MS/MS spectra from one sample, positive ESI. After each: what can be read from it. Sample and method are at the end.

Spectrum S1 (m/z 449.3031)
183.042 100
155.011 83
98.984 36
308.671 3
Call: Candidate ion formulas, none certain: C23H46O6P+ (score 0.76, explains 86%). If right, neutral C23H45O6P, [M+H]+. If C23H46O6P+: peaks explained: 183.042 C5H12O5P+, 155.011 C3H8O5P+, 98.984 H4O4P+. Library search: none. RT 9.0 min.

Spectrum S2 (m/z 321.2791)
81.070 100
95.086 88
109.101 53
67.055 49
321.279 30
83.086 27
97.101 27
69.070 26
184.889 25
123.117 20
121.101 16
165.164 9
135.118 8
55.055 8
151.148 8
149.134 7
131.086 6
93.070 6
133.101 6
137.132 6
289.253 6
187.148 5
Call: A weak lead: FA 20:2;O methyl ester, C21H38O3, [M+H-H2O]+. RT 9.0 min.
Fragment ions: 321.279: precursor | 289.253: C20H33O+ | 165.164: C12H21+ | 151.148: C11H19+ | 149.134: C11H17+ | 137.132: C10H17+ | 135.118: C10H15+ | 133.101: C10H13+ | 131.086: C10H11+ | 123.117: C9H15+ | 121.101: C9H13+ | 109.101: C8H13+ | 97.101: C7H13+ | 95.086: C7H11+ | 93.070: C7H9+ | 83.086: C6H11+ | 81.070: C6H9+ | 69.070: C5H9+ | 67.055: C5H7+ | 55.055: C4H7+

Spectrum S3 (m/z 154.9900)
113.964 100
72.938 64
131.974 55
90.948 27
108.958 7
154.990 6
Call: Reads as inorganic or metal-containing ion. RT 9.0 min.

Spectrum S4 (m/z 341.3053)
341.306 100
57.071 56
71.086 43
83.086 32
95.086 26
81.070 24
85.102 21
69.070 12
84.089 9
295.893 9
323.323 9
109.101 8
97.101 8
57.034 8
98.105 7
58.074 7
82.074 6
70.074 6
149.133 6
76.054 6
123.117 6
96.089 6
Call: Probably MG 18:0, C21H42O4, as [M+H-H2O]+. RT 9.1 min.
Fragment ions: 341.306: precursor | 149.133: C11H17+ | 123.117: C9H15+ | 109.101: C8H13+ | 97.101: C7H13+ | 95.086: C7H11+ | 85.102: C6H13+ | 83.086: C6H11+ | 81.070: C6H9+ | 71.086: C5H11+ | 69.070: C5H9+ | 57.071: C4H9+ | 57.034: C3H5O+

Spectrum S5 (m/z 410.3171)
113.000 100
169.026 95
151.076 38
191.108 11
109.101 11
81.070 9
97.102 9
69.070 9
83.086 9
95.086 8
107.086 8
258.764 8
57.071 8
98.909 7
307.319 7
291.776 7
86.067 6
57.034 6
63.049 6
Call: Small ions: 109.101 C8H13+, 107.086 C8H11+, 97.102 C7H13+, 95.086 C7H11+, 83.086 C6H11+, 81.070 C6H9+, 69.070 C5H9+, 57.071 C4H9+, 57.034 C3H5O+. No confident formula. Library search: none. RT 9.1 min.

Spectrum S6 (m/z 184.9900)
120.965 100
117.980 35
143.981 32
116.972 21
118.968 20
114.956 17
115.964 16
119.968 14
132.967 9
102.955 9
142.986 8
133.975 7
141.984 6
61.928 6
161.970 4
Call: Reads as inorganic or metal-containing ion. RT 9.1 min.

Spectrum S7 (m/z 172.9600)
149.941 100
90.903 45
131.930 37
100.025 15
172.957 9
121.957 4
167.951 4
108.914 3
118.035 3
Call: Reads as inorganic or metal-containing ion. RT 9.1 min.

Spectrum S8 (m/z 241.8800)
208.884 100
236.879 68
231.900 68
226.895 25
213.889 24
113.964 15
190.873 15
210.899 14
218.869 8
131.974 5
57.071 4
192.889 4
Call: Reads as inorganic or metal-containing ion. RT 9.1 min.

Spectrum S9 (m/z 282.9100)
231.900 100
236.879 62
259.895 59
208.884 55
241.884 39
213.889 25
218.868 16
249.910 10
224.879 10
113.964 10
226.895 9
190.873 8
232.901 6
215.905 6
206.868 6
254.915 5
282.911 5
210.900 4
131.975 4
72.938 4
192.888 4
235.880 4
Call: Reads as inorganic or metal-containing ion. RT 9.2 min.

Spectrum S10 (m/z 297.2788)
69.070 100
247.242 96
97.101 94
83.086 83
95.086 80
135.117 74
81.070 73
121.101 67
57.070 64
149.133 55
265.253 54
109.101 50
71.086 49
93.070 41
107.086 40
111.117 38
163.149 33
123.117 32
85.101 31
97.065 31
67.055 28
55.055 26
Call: A weak lead: FA 18:1 methyl ester, C19H36O2, [M+H]+. RT 9.2 min.
Fragment ions: 265.253: C18H33O+ | 247.242: C18H31+ | 163.149: C12H19+ | 149.133: C11H17+ | 135.117: C10H15+ | 123.117: C9H15+ | 121.101: C9H13+ | 111.117: C8H15+ | 109.101: C8H13+ | 107.086: C8H11+ | 97.101: C7H13+ | 97.065: C6H9O+ | 95.086: C7H11+ | 93.070: C7H9+ | 85.101: C6H13+ | 83.086: C6H11+ | 81.070: C6H9+ | 71.086: C5H11+ | 69.070: C5H9+ | 67.055: C5H7+ | 57.070: C4H9+ | 55.055: C4H7+

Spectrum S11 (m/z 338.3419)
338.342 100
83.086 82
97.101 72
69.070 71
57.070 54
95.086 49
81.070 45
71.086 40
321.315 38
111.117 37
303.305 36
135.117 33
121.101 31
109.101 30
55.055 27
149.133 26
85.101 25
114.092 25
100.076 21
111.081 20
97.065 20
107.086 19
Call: Ion C22H44NO+, likely [M+H]+ of C22H43NO; structure open. Class: Fatty Acyls. RT 9.2 min.
Fragment ions: 338.342: precursor | 321.315: C22H41O+ | 303.305: C22H39+ | 149.133: C11H17+ | 135.117: C10H15+ | 121.101: C9H13+ | 114.092: C6H12NO+ | 111.117: C8H15+ | 111.081: C7H11O+ | 109.101: C8H13+ | 107.086: C8H11+ | 100.076: C5H10NO+ | 97.101: C7H13+ | 97.065: C6H9O+ | 95.086: C7H11+ | 85.101: C6H13+ | 83.086: C6H11+ | 81.070: C6H9+ | 71.086: C5H11+ | 69.070: C5H9+ | 57.070: C4H9+ | 55.055: C4H7+

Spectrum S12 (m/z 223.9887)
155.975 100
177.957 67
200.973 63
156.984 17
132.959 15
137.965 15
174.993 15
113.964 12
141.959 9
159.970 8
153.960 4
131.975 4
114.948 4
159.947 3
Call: Reads as inorganic or metal-containing ion. RT 9.2 min.

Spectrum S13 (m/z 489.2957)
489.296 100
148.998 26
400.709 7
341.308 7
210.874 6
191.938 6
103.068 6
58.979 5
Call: Ion formula C23H47NaO7P+; adduct and structure open. This scan alone may not settle the call. RT 9.5 min.

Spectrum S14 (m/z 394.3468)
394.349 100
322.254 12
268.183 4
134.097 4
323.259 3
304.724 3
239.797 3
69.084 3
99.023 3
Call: [M+H]+ of C28H43N; best candidate, uncertain: DODPA, CC(C)(C)CC(C)(C)c1ccc(Nc2ccc(C(C)(C)CC(C)(C)C)cc2)cc1. Class: Benzene and substituted derivatives. This scan alone may not settle the call. RT 9.6 min.
Candidates for C28H43N [M+H]+, with the chance of each: DODPA, CC(C)(C)CC(C)(C)c1ccc(Nc2ccc(C(C)(C)CC(C)(C)C)cc2)cc1, p=63% | CCCCCC(C)(C)c1ccc(Nc2ccc(C(C)(C)CCCCC)cc2)cc1, p=4% | CCC(C)(C)C(C)(C)c1ccc(Nc2ccc(C(C)(C)C(C)(C)CC)cc2)cc1, p=3% | something else, p=30%
Fragment ions: 394.349: precursor | 322.254: C23H32N+ | 134.097: C9H12N+

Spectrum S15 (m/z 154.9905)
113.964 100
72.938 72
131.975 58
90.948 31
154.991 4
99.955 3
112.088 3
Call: Reads as inorganic or metal-containing ion. RT 9.6 min.

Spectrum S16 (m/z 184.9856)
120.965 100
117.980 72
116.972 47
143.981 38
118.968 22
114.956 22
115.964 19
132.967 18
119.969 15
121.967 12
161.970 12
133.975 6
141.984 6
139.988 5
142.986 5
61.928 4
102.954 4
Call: Reads as inorganic or metal-containing ion. This scan alone may not settle the call. RT 9.7 min.

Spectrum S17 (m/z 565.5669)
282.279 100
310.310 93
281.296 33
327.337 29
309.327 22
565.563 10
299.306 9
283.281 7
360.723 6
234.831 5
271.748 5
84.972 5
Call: [M+H]+ of C36H72N2O2; probably N-[2-(hexadecanoylamino)ethyl]octadecanamide, CCCCCCCCCCCCCCCCCC(=O)NCCNC(=O)CCCCCCCCCCCCCCC or a near isomer. Class: Fatty Acyls. RT 9.7 min.
Candidates for C36H72N2O2 [M+H]+, with the chance of each: N-[2-(hexadecanoylamino)ethyl]octadecanamide, CCCCCCCCCCCCCCCCCC(=O)NCCNC(=O)CCCCCCCCCCCCCCC, p=73% | something else, p=27%
Fragment ions: 565.563: precursor | 327.337: C20H43N2O+ | 310.310: C20H40NO+ | 309.327: C20H41N2+ | 299.306: C18H39N2O+ | 282.279: C18H36NO+ | 281.296: C18H37N2+

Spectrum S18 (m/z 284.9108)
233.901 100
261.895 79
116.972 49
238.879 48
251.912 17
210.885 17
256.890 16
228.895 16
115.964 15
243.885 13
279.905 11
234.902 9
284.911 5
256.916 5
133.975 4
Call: Reads as inorganic or metal-containing ion. RT 9.7 min.

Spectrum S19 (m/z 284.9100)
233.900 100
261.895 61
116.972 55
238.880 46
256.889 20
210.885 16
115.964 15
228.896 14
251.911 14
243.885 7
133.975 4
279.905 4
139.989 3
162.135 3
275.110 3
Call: Reads as inorganic or metal-containing ion. RT 10.2 min.

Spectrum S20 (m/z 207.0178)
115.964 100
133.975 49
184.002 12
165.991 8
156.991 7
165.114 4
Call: Reads as inorganic or metal-containing ion. This scan alone may not settle the call. RT 10.6 min.

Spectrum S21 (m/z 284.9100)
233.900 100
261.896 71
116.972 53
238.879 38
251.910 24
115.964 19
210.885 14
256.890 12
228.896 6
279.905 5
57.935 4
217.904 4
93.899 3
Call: Reads as inorganic or metal-containing ion. RT 10.7 min.

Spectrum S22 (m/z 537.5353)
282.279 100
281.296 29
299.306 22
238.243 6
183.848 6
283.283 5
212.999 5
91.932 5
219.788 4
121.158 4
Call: Tentatively N-[2-(hexadecanoylamino)ethyl]hexadecanamide, CCCCCCCCCCCCCCCC(=O)NCCNC(=O)CCCCCCCCCCCCCCC or a related isomer (C34H68N2O2, [M+H]+). Class: Fatty Acyls. RT 11.1 min.
Candidates for C34H68N2O2 [M+H]+, with the chance of each: N-[2-(hexadecanoylamino)ethyl]hexadecanamide, CCCCCCCCCCCCCCCC(=O)NCCNC(=O)CCCCCCCCCCCCCCC, p=52% | something else, p=48%
Fragment ions: 299.306: C18H39N2O+ | 282.279: C18H36NO+ | 281.296: C18H37N2+

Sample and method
Source: Mus musculus
MS platform: Q Exactive
Preparation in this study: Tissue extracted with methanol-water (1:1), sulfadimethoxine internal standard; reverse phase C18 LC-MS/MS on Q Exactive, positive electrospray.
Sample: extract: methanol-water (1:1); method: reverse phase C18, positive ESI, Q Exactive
Project: ABX 3D Mouse Plates 1-16
